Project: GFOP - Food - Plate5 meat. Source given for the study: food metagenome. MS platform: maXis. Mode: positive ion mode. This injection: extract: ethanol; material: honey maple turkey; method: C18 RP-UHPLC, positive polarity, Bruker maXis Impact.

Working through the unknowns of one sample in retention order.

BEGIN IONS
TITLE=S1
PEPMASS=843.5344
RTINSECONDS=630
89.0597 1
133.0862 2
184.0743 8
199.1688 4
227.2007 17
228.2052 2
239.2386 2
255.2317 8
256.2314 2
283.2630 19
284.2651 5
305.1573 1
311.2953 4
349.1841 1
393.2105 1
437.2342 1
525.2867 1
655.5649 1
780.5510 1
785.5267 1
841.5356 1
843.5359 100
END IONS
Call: Small ions: 133.0862 C6H13O3+, 89.0597 C4H9O2+.

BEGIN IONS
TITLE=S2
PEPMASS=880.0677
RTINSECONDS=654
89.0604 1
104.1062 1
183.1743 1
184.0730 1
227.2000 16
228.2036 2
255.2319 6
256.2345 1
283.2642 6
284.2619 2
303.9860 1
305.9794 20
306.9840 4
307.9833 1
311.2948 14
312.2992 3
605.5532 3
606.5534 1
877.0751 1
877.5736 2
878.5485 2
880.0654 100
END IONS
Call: Small ions: 104.1062 C5H14NO+, 89.0604 C4H9O2+.

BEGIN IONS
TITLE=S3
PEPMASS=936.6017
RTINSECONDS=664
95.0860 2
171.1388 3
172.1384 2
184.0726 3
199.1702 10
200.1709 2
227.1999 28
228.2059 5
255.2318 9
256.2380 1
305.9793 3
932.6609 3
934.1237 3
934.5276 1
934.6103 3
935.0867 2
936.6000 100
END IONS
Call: Small ions: 171.1388 C10H19O2+, 95.0860 C7H11+.

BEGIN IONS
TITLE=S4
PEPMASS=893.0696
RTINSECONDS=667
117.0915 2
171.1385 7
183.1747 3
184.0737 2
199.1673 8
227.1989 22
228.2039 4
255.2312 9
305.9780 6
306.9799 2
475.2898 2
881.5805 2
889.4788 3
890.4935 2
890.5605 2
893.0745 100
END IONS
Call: Small ions: 171.1385 C10H19O2+, 117.0915 C6H13O2+.

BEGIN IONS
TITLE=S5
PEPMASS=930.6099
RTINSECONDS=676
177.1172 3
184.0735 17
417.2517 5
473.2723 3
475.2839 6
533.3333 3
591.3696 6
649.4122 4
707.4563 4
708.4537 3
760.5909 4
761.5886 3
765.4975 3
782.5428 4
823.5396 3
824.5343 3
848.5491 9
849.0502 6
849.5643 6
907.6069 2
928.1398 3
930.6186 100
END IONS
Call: Unassigned.

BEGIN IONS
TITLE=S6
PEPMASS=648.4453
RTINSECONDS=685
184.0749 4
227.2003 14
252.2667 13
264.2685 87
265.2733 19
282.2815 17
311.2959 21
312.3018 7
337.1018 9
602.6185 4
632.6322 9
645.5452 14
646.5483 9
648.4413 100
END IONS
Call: Ranked ion formulas (unconfirmed): C37H62NO8+ (59% of fragment height).

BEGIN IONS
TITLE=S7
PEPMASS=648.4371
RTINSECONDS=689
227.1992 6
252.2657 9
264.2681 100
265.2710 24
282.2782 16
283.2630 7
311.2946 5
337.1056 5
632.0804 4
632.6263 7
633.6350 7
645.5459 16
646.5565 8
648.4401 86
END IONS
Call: Ranked ion formulas (unconfirmed): C37H63NO6P+ (51% of fragment height).

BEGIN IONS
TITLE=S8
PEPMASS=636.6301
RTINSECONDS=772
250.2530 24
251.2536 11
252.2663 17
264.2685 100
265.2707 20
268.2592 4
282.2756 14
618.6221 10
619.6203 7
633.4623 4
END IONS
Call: C41H82NO3+; most likely C41H81NO3 as [M+H]+. No structure assigned. Class: Sphingolipids. This scan alone may not settle the call. Estimated probability 0.92.
Peak formulas, by exact mass: 264.2685: C18H34N+ | 250.2530: C17H32N+
